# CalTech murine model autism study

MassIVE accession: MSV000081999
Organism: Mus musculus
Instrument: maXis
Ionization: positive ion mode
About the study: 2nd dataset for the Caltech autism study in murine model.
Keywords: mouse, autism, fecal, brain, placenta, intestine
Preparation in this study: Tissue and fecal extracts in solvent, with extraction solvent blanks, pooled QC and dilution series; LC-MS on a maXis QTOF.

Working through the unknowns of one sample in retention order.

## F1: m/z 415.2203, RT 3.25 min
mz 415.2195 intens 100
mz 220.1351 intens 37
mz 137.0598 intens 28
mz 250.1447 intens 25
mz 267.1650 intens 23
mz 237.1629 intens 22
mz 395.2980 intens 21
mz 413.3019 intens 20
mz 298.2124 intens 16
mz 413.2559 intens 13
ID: Best ion formula, uncertain: C23H31N2O5+. A better scan would help confirm this.

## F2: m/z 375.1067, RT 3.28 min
mz 357.0960 intens 100 = C19H17O7+ loss of H2O
mz 297.0742 intens 23 = C17H13O5+ loss of C2H6O3
mz 358.0927 intens 14
mz 181.0465 intens 9
mz 163.0391 intens 8 = C9H7O3+
mz 314.0745 intens 7
mz 161.0597 intens 7 = C10H9O2+
mz 183.1106 intens 6
mz 269.0893 intens 6
mz 133.0291 intens 6 = C8H5O2+
ID: C19H19O8+; most likely C19H18O8 as [M+H]+. No structure assigned. Estimated probability 0.77.

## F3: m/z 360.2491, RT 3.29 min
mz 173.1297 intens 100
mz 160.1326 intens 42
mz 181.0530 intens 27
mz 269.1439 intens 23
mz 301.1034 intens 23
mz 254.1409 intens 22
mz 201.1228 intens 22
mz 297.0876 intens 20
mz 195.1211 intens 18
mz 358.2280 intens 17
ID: Low-mass fragments fit 160.1326 C8H18NO2+. No formula scored well. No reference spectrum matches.

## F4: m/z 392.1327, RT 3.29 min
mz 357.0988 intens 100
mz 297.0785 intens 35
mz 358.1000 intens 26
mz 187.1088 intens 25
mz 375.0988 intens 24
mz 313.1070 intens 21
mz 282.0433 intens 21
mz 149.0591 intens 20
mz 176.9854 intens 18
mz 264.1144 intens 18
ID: Best ion formula, uncertain: C19H22NO8+. This ion alone may not settle the call.

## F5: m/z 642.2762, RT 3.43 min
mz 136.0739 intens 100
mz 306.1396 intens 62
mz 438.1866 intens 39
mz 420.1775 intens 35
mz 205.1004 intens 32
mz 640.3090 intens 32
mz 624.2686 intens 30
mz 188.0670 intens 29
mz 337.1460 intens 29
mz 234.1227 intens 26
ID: No formula scored well. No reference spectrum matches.

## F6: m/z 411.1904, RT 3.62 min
mz 177.0544 intens 100 = C10H9O3+
mz 147.0439 intens 60 = C9H7O2+
mz 235.1429 intens 51 = C13H19N2O2+
mz 411.1914 intens 45 = precursor
mz 145.0280 intens 29 = C9H5O2+
mz 265.1545 intens 22 = C14H21N2O3+
mz 117.0324 intens 15 = C8H5O+
mz 149.0580 intens 11
mz 218.1194 intens 9
mz 236.1492 intens 9
ID: [M+H]+ of C23H26N2O5; best candidate, uncertain: COc1cc(C=CC(=O)NCCCCNC(=O)C=Cc2ccc(O)cc2)ccc1O. Likely class: Cinnamic acids and derivatives. Estimated probability 0.70.
Chance of each structure for C23H26N2O5 [M+H]+: COc1cc(C=CC(=O)NCCCCNC(=O)C=Cc2ccc(O)cc2)ccc1O: 0.70; Coumaroyl feruloylputrescine, COc1cc(C=CC(=O)N(CCCCN)C(=O)C=Cc2ccc(O)cc2)ccc1O: 0.04; none of these: 0.26

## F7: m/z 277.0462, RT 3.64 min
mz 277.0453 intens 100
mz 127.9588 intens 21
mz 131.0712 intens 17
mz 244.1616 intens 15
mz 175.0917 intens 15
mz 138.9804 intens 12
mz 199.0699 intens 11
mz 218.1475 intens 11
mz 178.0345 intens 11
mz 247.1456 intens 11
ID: Best ion formula, uncertain: C15H10NaO4+. This ion alone may not settle the call. Much of the strong signal is not assigned to this ion.

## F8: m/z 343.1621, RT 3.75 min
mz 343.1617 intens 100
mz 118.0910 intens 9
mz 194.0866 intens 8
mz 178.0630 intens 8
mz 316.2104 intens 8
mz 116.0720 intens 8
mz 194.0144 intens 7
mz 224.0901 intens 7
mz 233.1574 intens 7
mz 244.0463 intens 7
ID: Ion formula C17H24N2NaO4+; adduct and structure open. This ion alone may not settle the call.
